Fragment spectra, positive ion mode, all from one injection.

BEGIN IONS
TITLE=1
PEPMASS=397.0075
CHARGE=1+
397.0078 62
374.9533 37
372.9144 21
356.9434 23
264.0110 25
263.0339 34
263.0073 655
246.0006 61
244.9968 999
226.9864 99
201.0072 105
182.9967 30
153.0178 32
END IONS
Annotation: Tentative formulas, best first: C12H13O13S+ (71% of fragment height). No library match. Retention 28 s.

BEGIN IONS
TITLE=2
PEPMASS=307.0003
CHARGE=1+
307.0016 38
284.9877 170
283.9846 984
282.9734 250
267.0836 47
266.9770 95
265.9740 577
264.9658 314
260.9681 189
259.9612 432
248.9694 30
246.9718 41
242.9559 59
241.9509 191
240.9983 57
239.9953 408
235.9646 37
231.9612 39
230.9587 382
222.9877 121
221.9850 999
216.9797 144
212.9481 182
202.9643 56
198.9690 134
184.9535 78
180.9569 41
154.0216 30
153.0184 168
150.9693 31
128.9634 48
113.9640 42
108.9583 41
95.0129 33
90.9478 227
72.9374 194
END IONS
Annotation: Likely inorganic or metal-containing ion. Estimated probability 0.80. Retention 28 s.

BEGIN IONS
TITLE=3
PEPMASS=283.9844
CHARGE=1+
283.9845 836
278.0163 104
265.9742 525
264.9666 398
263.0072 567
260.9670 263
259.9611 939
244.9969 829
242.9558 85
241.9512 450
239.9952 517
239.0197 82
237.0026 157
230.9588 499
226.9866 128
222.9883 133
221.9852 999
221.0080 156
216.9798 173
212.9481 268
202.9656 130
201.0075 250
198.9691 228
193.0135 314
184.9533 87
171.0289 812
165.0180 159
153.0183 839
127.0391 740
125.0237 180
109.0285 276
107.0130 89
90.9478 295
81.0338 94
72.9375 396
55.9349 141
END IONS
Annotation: Ion formula probably C8H9NNaO5P2+. Retention 28 s.

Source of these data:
Organism: Mus musculus
Mass spectrometer: Q Exactive
Study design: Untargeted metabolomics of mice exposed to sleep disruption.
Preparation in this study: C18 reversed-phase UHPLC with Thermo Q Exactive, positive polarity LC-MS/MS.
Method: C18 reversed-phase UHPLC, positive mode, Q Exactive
Strain: C57BL/6N
Treatment: sleep disruption (group not specified)
Study: ONR MouseStudy
Repository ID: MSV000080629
